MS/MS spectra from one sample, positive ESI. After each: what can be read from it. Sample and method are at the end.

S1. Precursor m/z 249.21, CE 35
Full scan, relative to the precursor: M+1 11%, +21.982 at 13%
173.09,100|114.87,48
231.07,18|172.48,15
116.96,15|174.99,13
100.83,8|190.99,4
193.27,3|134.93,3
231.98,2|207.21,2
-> Best ion formula, uncertain: C13H29O4+. This spectrum alone may not be enough to confirm it. Observed at 4125 s.

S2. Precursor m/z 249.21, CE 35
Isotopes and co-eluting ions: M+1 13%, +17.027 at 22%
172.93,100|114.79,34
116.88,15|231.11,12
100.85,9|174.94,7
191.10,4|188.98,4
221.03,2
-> Best ion formula, uncertain: C13H29O4+. This spectrum alone may not be enough to confirm it. Observed at 4132 s.

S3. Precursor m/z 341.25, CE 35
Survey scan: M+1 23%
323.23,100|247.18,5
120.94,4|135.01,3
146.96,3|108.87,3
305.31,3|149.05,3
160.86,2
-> Best ion formula, uncertain: C23H33O2+. This spectrum alone may not be enough to confirm it. Observed at 4144 s.

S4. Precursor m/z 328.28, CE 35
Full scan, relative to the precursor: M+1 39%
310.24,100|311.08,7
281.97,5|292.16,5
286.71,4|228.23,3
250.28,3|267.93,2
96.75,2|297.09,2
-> Best ion formula, uncertain: C19H38NO3+. This spectrum alone may not be enough to confirm it. Observed at 4148 s.

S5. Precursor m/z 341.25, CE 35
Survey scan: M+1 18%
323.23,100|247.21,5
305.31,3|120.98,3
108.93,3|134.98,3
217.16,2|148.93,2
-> Best ion formula, uncertain: C23H33O2+. This spectrum alone may not be enough to confirm it. Observed at 4151 s.

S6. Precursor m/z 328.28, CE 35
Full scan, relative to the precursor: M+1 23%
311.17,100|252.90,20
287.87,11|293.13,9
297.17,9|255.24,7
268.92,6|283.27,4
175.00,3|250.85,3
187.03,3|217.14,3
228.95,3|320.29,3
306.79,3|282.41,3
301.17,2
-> Best ion formula, uncertain: C19H38NO3+. This spectrum alone may not be enough to confirm it. Observed at 4152 s.

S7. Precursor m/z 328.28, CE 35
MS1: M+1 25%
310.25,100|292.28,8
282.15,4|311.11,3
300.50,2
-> Best ion formula, uncertain: C19H38NO3+. This spectrum alone may not be enough to confirm it. Observed at 4155 s.

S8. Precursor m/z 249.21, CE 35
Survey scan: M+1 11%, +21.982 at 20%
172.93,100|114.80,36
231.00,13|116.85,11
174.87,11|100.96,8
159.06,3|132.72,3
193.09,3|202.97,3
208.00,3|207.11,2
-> Best ion formula, uncertain: C13H29O4+. This spectrum alone may not be enough to confirm it. Observed at 4155 s.

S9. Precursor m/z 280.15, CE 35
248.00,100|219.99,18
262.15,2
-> Best ion formula, uncertain: C15H22NO4+. This spectrum alone may not be enough to confirm it. Observed at 4170 s.

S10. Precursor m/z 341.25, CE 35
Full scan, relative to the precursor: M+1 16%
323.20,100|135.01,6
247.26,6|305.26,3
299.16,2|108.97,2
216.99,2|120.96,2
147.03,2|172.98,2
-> Best ion formula, uncertain: C23H33O2+. This spectrum alone may not be enough to confirm it. Observed at 4174 s.

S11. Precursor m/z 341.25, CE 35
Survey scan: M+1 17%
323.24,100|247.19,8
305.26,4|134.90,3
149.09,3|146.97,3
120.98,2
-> Best ion formula, uncertain: C23H33O2+. This spectrum alone may not be enough to confirm it. Observed at 4180 s.

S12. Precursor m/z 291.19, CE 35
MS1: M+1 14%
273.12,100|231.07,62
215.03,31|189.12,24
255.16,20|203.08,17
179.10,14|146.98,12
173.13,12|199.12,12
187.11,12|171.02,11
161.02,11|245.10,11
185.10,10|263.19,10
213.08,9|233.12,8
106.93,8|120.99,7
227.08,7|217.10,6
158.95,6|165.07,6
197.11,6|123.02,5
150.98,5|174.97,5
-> Best ion formula, uncertain: C18H27O3+. This spectrum alone may not be enough to confirm it. Observed at 4185 s.

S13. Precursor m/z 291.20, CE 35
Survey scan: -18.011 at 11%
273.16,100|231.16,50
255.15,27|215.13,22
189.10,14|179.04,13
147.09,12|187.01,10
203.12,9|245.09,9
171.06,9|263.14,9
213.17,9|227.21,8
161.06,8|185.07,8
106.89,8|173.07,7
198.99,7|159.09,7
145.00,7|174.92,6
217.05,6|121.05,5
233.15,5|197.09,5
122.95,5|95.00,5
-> Best ion formula, uncertain: C18H27O3+. This spectrum alone may not be enough to confirm it. Observed at 4189 s.

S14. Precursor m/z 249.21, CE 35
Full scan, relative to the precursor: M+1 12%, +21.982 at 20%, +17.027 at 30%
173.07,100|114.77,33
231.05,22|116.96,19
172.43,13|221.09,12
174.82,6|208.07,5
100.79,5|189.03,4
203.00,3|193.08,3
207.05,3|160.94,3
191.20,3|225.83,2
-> Best ion formula, uncertain: C13H29O4+. This spectrum alone may not be enough to confirm it. Observed at 4189 s.

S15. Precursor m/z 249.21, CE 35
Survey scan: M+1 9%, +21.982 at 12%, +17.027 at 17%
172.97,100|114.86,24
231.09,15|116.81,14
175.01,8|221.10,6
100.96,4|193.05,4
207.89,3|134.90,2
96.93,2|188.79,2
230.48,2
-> Best ion formula, uncertain: C13H29O4+. This spectrum alone may not be enough to confirm it. Observed at 4196 s.

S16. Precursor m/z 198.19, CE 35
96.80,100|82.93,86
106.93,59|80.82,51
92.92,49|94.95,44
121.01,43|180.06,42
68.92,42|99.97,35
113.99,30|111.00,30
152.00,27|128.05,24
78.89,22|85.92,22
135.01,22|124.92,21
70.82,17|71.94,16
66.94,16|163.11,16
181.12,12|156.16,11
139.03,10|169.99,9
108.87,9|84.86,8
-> Best ion formula, uncertain: C12H24NO+. This spectrum alone may not be enough to confirm it. Observed at 4196 s.

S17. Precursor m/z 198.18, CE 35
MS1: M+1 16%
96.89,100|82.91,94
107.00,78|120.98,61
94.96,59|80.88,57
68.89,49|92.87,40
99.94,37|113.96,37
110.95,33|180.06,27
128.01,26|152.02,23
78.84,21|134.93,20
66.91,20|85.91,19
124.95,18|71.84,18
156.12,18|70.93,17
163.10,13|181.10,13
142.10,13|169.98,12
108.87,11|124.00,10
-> Best ion formula, uncertain: C12H24NO+. This spectrum alone may not be enough to confirm it. Observed at 4201 s.

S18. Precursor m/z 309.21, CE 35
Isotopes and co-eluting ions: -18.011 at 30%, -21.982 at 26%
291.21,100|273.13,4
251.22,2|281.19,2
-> Best ion formula, uncertain: C18H29O4+. This spectrum alone may not be enough to confirm it. Observed at 4204 s.

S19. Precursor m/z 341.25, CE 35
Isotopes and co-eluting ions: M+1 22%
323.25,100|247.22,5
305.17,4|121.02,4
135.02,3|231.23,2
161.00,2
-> Best ion formula, uncertain: C23H33O2+. This spectrum alone may not be enough to confirm it. Observed at 4206 s.

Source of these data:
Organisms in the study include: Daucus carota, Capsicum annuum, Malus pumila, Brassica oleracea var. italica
Mass spectrometer: LTQ-FT (Thermo Fisher Scientific)
Sample: isolate: KDRI2022_SE62_KP005; tissue: shoot; organism: Brassica rapa var. pekinensis
Data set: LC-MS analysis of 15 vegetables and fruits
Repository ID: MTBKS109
